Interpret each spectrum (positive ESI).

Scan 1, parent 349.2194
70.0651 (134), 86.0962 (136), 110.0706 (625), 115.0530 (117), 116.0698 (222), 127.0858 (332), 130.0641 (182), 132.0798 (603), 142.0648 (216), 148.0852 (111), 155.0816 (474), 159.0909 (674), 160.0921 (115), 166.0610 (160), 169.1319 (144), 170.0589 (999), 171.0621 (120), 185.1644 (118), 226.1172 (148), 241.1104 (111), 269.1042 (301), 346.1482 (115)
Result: By mass alone: 142.0648 C10H8N+, 116.0698 C5H10NO2+, 86.0962 C5H12N+. Retention time: 183 s.

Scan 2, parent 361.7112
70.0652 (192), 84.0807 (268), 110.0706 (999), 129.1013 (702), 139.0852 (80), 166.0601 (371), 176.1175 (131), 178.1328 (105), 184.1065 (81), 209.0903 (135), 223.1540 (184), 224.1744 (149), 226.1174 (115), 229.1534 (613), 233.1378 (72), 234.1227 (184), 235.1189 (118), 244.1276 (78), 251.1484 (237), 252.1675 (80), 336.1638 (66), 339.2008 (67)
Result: By mass alone: 84.0807 C5H10N+, 70.0652 C4H8N+. Commonly read as 84.0807 (lysine or pipecolate immonium), 70.0652 (proline immonium), though other structures fit. Retention time: 170 s.

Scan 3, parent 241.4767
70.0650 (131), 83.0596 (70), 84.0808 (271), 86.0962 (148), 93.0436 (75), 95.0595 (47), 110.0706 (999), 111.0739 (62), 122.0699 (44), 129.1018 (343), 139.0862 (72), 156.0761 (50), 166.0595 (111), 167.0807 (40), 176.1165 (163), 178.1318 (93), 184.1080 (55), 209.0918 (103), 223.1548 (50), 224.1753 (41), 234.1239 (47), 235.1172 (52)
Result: Not annotated. Retention time: 172 s.

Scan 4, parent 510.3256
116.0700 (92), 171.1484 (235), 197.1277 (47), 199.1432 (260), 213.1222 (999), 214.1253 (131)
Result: Peaks explained: 213.1222 C10H17N2O3+, 199.1432 C10H19N2O2+, 171.1484 C9H19N2O+, 116.0700 C5H10NO2+. [M+H]+ of C25H43N5O6; probably CC(C)C(N)C(=O)NC(C(=O)NC(C(=O)N1CCCC1C(=O)N1CCCC1C(=O)O)C(C)C)C(C)C or a near isomer. Class: Polypeptides. Confidence 0.78. Retention time: 195 s.
Structure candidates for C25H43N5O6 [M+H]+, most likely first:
  CC(C)C(N)C(=O)NC(C(=O)NC(C(=O)N1CCCC1C(=O)N1CCCC1C(=O)O)C(C)C)C(C)C 0.78
  something else 0.22

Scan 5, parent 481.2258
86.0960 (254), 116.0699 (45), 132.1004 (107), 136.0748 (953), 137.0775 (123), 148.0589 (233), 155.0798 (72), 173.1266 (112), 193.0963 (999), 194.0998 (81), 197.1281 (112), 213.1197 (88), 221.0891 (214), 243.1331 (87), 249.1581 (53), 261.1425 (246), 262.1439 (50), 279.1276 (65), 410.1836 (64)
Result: Best ion formula, uncertain: C22H33N4O8+. This scan alone may not settle the call. Confidence 0.58. Retention time: 180 s.
Structure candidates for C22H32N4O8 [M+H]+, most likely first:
  CC(C)CC(NC(=O)C(Cc1ccc(O)cc1)NC(=O)CN)C(=O)NC(CCC(=O)O)C(=O)O (in silico) 0.10
  something else 0.90

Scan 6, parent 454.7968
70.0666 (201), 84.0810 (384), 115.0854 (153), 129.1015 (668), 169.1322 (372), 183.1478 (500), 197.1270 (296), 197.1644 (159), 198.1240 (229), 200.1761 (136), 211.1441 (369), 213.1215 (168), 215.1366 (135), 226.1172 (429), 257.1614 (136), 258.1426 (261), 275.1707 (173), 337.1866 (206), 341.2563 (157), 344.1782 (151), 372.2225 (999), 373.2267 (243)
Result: By mass alone: 115.0854 C5H11N2O+, 84.0810 C5H10N+. Commonly read as 84.0810 (lysine or pipecolate immonium), though other structures fit. Retention time: 182 s.

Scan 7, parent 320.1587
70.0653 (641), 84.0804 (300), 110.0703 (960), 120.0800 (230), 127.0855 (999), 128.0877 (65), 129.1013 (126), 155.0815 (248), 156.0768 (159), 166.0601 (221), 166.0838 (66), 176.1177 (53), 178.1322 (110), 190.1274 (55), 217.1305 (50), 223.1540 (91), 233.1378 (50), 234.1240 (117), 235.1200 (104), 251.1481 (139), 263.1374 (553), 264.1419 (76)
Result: [M+H]+ of C16H21N3O4; probably Gly-Pro-Phe, NCC(=O)N1CCCC1C(=O)NC(Cc1ccccc1)C(=O)O or a near isomer. Confidence 0.73. Retention time: 171 s.
Structure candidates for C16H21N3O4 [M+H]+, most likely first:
  Gly-Pro-Phe, NCC(=O)N1CCCC1C(=O)NC(Cc1ccccc1)C(=O)O 0.73
  something else 0.27

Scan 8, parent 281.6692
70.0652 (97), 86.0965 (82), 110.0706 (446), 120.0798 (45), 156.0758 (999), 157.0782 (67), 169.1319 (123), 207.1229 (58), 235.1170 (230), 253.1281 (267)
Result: By mass alone: 70.0652 C4H8N+. Retention time: 184 s.

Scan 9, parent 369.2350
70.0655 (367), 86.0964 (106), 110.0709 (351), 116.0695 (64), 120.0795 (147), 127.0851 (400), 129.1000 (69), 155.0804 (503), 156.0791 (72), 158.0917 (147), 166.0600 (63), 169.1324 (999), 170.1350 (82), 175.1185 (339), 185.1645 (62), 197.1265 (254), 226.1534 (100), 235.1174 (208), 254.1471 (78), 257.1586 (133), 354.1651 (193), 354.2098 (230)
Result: By mass alone: 116.0695 C5H10NO2+, 86.0964 C5H12N+, 70.0655 C4H8N+. Commonly read as 70.0655 (proline immonium), though other structures fit. Retention time: 200 s.

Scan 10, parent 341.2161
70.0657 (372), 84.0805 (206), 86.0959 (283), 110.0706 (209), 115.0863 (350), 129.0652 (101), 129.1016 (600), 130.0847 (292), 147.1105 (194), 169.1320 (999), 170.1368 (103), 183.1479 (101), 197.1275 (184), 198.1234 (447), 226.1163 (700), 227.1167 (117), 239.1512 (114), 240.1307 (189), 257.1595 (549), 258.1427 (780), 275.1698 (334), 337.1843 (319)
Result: Fragments: 258.1427 C11H20N3O4+, 226.1163 C10H16N3O3+, 169.1320 C9H17N2O+, 129.1016 C6H13N2O+. Ion C16H29N4O4+, likely [M+H]+ of C16H28N4O4; structure open. Confidence 0.83. Retention time: 175 s.

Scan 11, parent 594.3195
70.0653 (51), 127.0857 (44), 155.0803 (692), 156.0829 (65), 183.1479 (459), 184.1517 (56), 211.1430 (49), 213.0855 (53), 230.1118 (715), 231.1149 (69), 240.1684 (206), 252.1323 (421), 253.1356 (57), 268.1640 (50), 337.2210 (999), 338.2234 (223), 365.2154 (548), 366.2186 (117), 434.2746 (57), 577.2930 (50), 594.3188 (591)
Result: Fragment formulas: 577.2930 C27H41N6O8+, 230.1118 C9H16N3O4+, 213.0855 C9H13N2O4+, 183.1479 C10H19N2O+, 155.0803 C7H11N2O2+, 70.0653 C4H8N+. Tentatively CCC(C)C(NC(=O)C1CCCN1C(=O)CNC(=O)C1CCCN1)C(=O)N1CCCC1C(=O)NC(CC(N)=O)C(=O)O or a related isomer (C27H43N7O8, [M+H]+). Confidence 0.68. Retention time: 193 s.
Structure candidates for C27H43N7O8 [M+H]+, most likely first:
  CCC(C)C(NC(=O)C1CCCN1C(=O)CNC(=O)C1CCCN1)C(=O)N1CCCC1C(=O)NC(CC(N)=O)C(=O)O 0.68
  CC(C)CC(NC(=O)C1CCCN1C(=O)CNC(=O)C1CCCN1)C(=O)N1CCCC1C(=O)NC(CC(N)=O)C(=O)O (in silico) 0.04
  something else 0.28

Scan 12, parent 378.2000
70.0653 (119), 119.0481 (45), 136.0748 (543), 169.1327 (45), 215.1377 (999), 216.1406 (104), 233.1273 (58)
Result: Fragment formulas: 215.1377 C10H19N2O3+, 136.0748 C8H10NO+. Tentatively Tyr-Pro-Val, CC(C)C(NC(=O)C1CCCN1C(=O)C(N)Cc1ccc(O)cc1)C(=O)O or a related isomer (C19H27N3O5, [M+H]+). Class: Carboxylic acids and derivatives. Confidence 0.64. Retention time: 170 s.
Structure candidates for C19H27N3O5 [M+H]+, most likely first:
  Tyr-Pro-Val, CC(C)C(NC(=O)C1CCCN1C(=O)C(N)Cc1ccc(O)cc1)C(=O)O 0.64
  something else 0.36

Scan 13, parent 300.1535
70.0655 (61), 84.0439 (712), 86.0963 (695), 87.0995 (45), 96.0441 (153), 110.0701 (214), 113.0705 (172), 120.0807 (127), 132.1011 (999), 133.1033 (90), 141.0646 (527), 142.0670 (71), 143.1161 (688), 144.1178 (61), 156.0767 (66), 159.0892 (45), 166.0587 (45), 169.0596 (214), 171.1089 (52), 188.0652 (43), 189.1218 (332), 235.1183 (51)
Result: Fragment formulas: 189.1218 C8H17N2O3+, 141.0646 C6H9N2O2+, 132.1011 C6H14NO2+, 110.0701 C5H8N3+, 86.0963 C5H12N+, 84.0439 C4H6NO+. Ion C13H22N3O5+, likely [M+H]+ of C13H21N3O5; structure open. Confidence 0.84. Retention time: 173 s.
Structure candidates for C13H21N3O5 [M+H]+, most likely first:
  CC(C)CC(NC(=O)CNC(=O)C1CCC(=O)N1)C(=O)O (in silico) 0.15
  something else 0.85

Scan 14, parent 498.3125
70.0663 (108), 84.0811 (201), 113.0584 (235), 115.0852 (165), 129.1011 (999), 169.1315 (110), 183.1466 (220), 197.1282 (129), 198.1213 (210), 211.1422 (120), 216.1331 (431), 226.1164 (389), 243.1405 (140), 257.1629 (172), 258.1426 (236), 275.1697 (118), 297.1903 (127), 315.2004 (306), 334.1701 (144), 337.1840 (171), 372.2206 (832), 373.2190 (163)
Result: By mass alone: 115.0852 C5H11N2O+, 84.0811 C5H10N+. Commonly read as 84.0811 (lysine or pipecolate immonium), though other structures fit. Retention time: 188 s.

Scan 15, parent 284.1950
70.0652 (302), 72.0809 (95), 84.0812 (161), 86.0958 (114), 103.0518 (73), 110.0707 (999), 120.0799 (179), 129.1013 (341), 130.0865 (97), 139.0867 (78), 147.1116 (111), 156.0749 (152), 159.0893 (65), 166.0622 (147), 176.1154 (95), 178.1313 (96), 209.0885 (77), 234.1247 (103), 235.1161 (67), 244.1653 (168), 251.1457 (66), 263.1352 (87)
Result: Ion C14H26N3O3+, likely [M+H]+ of C14H25N3O3; structure open. This scan alone may not settle the call. Confidence 0.77. Retention time: 201 s.

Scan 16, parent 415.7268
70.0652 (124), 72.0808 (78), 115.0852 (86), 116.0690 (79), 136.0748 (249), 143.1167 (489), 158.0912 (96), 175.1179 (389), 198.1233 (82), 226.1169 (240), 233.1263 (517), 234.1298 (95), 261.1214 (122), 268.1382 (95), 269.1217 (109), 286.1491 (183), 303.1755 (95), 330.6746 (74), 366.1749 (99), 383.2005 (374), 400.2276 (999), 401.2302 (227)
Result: By mass alone: 116.0690 C5H10NO2+, 115.0852 C5H11N2O+, 70.0652 C4H8N+. Retention time: 175 s.

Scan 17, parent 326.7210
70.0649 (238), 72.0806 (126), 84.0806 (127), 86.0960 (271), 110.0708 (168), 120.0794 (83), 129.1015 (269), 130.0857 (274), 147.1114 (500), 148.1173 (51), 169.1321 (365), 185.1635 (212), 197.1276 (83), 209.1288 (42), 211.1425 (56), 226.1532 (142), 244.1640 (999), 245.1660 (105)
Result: By mass alone: 86.0960 C5H12N+, 84.0806 C5H10N+, 70.0649 C4H8N+. Commonly read as 86.0960 (leucine or isoleucine immonium), 70.0649 (proline immonium), though other structures fit. Retention time: 197 s.

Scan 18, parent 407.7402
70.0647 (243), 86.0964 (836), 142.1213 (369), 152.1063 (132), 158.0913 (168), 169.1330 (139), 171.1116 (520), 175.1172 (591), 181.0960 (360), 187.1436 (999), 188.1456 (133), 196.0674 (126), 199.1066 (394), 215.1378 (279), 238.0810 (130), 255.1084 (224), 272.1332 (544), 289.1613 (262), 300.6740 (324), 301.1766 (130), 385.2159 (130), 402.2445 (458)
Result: By mass alone: 86.0964 C5H12N+, 70.0647 C4H8N+. Commonly read as 86.0964 (leucine or isoleucine immonium), 70.0647 (proline immonium), though other structures fit. Retention time: 185 s.

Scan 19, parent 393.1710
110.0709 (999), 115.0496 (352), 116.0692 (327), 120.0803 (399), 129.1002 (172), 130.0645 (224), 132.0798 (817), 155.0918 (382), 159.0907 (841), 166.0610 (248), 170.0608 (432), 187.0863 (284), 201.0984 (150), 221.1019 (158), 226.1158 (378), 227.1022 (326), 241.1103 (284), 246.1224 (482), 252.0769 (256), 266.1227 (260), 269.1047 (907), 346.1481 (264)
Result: By mass alone: 130.0645 C9H8N+, 116.0692 C5H10NO2+, 115.0496 C4H7N2O2+. Commonly read as 130.0645 (indole methylene), though other structures fit. Retention time: 199 s.

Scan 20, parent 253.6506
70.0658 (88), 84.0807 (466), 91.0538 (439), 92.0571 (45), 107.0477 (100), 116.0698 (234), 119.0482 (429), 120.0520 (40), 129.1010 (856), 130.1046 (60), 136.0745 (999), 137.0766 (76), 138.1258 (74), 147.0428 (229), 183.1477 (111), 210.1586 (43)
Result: No confident match or formula. Retention time: 175 s.

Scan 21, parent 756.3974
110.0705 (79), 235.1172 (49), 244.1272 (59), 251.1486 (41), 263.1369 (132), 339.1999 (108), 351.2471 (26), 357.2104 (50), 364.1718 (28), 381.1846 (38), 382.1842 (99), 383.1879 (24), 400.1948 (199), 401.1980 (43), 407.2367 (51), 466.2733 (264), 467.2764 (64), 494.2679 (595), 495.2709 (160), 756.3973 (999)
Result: Ion C36H54N9O9+, likely [M+H]+ of C36H53N9O9; structure open. Confidence 0.78. Retention time: 190 s.
Structure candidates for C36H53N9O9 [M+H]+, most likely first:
  CCC(C)C(NC(=O)C(CCCCN)NC(=O)C(N)CC(=O)O)C(=O)NC(Cc1cnc[nH]1)C(=O)N1CCCC1C(=O)NC(Cc1ccccc1)C(=O)O 0.35
  CC(C)CC(NC(=O)C(CCCCN)NC(=O)C(N)CC(=O)O)C(=O)NC(Cc1cnc[nH]1)C(=O)N1CCCC1C(=O)NC(Cc1ccccc1)C(=O)O (in silico) 0.03
  something else 0.62

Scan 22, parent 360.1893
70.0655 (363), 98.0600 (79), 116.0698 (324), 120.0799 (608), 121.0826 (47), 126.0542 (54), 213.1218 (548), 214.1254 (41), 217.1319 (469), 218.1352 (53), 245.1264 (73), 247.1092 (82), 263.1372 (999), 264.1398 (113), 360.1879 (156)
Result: Main product ions: 263.1372 C14H19N2O3+, 217.1319 C13H17N2O+, 213.1218 C10H17N2O3+, 116.0698 C5H10NO2+, 98.0600 C5H8NO+, 70.0655 C4H8N+. Tentatively Pro-Phe-Pro, O=C(NC(Cc1ccccc1)C(=O)N1CCCC1C(=O)O)C1CCCN1 or a related isomer (C19H25N3O4, [M+H]+). Class: Polypeptides. Confidence 0.54. Retention time: 192 s.
Structure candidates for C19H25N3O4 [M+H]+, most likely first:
  Pro-Phe-Pro, O=C(NC(Cc1ccccc1)C(=O)N1CCCC1C(=O)O)C1CCCN1 0.54
  Phe-Pro-Pro, NC(Cc1ccccc1)C(=O)N1CCCC1C(=O)N1CCCC1C(=O)O 0.08
  something else 0.38

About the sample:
Source given for the study: food metagenome
Acquired on: maXis
Sample metadata: method: C18 reverse phase, positive ESI, maXis Impact HD; material: food; extract: ethanol-water
Project: GFOP - Food - Plate1-26;28
